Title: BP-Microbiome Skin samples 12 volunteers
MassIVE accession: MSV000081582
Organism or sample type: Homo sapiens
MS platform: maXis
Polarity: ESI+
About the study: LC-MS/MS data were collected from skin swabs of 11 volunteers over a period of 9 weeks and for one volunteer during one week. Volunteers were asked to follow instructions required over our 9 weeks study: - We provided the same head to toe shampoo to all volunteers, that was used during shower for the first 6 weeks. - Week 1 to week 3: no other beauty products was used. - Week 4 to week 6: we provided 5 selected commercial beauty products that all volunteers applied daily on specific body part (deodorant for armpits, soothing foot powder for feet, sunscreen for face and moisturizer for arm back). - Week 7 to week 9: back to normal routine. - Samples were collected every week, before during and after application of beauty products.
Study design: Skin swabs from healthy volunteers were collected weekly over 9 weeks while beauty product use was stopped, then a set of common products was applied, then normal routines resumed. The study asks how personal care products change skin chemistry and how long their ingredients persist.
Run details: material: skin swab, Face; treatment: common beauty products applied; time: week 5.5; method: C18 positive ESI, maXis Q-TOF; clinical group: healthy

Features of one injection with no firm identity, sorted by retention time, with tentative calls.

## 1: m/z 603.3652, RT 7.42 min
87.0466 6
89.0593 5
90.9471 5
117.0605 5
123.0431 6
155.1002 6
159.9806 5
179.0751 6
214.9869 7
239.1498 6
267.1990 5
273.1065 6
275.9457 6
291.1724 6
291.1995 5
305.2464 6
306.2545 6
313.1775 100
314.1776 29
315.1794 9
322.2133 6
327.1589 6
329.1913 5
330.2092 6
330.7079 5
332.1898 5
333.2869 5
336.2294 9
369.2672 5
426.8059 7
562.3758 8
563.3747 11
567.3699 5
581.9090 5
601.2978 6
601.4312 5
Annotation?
The ion is C36H52NaO6+. This scan alone may not settle the call.
Annotated peaks: 123.0431 C7H7O2+ | 239.1498 C10H23O6+

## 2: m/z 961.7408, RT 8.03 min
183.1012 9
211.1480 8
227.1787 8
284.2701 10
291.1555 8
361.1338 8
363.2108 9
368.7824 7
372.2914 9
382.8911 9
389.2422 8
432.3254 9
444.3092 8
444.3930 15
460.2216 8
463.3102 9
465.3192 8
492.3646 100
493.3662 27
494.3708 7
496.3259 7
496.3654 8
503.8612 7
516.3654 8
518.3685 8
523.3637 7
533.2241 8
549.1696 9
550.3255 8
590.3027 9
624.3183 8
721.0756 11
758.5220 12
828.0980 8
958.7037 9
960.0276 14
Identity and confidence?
Ion C54H102N2NaO10+, likely [2M+Na]+ of C27H51NO5; structure open. Likely class: Fatty Acyls. Another ion of the same compound would help confirm this.
Annotated peaks: 183.1012 C10H15O3+ | 211.1480 C16H19+ | 372.2914 C24H38NO2+

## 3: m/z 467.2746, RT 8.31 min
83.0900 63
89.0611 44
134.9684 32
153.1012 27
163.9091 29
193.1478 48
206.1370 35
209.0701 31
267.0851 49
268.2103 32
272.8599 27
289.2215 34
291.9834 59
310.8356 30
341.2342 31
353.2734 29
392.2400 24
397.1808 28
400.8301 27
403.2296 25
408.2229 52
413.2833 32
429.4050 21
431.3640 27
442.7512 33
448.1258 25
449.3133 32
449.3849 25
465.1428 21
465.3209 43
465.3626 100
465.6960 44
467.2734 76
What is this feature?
Mass differences fit C2H5NO2 to 392.2400. By mass alone: 89.0611 C4H9O2+. Possible markers: 89.0611 (polyethylene glycol unit). No confident formula. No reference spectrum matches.
